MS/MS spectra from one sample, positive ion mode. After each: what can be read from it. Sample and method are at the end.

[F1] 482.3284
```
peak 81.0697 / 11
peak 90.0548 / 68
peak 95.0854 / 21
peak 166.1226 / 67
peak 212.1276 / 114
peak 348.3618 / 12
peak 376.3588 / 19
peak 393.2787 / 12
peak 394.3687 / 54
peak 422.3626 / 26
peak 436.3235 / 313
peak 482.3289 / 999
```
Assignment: Tentative composition C27H48NO4S+. The call may need more than this one scan. Confidence 0.54. Retention time: 442 s.
Structure candidates for C27H47NO4S [M+H]+, most likely first: CSCCNC(=O)CCC(C)C1CCC2C3C(O)C(O)C4CC(O)CCC4(C)C3CCC12C, p=0.20 | CSCCNC(=O)CCC(C)C1CCC2C3C(O)CC4CC(O)CCC4(C)C3CC(O)C12C, p=0.10 | other, p=0.70
Assigned peaks: 90.0548 = C3H8NO2+ | 95.0854 = C7H11+ | 166.1226 = C10H16NO+ | 212.1276 = C11H18NO3+ | 422.3626 = C26H48NO3+ | 436.3235 = C26H46NO2S+ | 482.3289 = C27H48NO4S+ (precursor)

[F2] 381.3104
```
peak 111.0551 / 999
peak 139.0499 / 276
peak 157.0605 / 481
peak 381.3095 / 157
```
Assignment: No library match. Formula: undetermined. Small ions: 157.0605 C6H9N2O3+, 139.0499 C6H7N2O2+, 111.0551 C5H7N2O+. Retention time: 408 s.

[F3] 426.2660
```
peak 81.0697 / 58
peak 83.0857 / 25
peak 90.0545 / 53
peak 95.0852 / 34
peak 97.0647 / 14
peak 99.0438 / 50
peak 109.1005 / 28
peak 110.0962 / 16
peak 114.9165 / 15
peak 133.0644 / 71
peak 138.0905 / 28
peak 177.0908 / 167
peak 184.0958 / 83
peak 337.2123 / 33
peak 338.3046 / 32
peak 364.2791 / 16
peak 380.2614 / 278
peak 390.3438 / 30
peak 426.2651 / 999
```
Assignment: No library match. Candidate ion formulas, none certain: C23H40NO4S+ 0.87. The first would be C23H39NO4S as [M+H]+. If C23H40NO4S+: fragment formulas: 380.2614 C22H38NO2S+, 338.3046 C21H40NO2+, 184.0958 C9H14NO3+, 177.0908 C11H13O2+, 138.0905 C8H12NO+, 133.0644 C9H9O+, 110.0962 C7H12N+, 109.1005 C8H13+, 99.0438 C5H7O2+, 97.0647 C6H9O+, 95.0852 C7H11+, 90.0545 C3H8NO2+, 83.0857 C6H11+, 81.0697 C6H9+. Neutral losses: CH2O2 to 380.2614. Retention time: 402 s.

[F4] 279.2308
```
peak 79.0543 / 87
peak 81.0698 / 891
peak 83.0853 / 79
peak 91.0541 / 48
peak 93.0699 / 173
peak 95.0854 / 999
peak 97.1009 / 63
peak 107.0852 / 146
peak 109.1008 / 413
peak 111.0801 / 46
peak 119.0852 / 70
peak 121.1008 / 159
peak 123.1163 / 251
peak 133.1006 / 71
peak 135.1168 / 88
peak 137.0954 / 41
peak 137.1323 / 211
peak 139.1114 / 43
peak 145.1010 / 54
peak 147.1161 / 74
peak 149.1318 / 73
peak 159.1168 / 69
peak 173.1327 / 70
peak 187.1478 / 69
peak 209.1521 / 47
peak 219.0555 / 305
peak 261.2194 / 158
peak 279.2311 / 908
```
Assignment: Likely the lipid FA 18:3 (C18H30O2, [M+H]+). Confidence 0.82. Retention time: 431 s.
Assigned peaks: 79.0543 = C6H7+ | 81.0698 = C6H9+ | 83.0853 = C6H11+ | 91.0541 = C7H7+ | 93.0699 = C7H9+ | 95.0854 = C7H11+ | 97.1009 = C7H13+ | 107.0852 = C8H11+ | 109.1008 = C8H13+ | 111.0801 = C7H11O+ | 119.0852 = C9H11+ | 121.1008 = C9H13+ | 123.1163 = C9H15+ | 133.1006 = C10H13+ | 135.1168 = C10H15+ | 137.0954 = C9H13O+ | 137.1323 = C10H17+ | 139.1114 = C9H15O+ | 145.1010 = C11H13+ | 147.1161 = C11H15+ | 149.1318 = C11H17+ | 279.2311 = C18H31O2+ (precursor)

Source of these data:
Organism: Homo sapiens
Acquired on: Q Exactive
Study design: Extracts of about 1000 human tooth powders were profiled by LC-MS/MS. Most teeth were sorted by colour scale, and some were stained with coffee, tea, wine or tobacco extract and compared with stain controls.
Clinical group: no disease reported
Method: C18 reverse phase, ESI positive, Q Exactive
Material: tooth powder
Extract: methanol-water (1:1)
Dataset: phase2 1000 teeth
MassIVE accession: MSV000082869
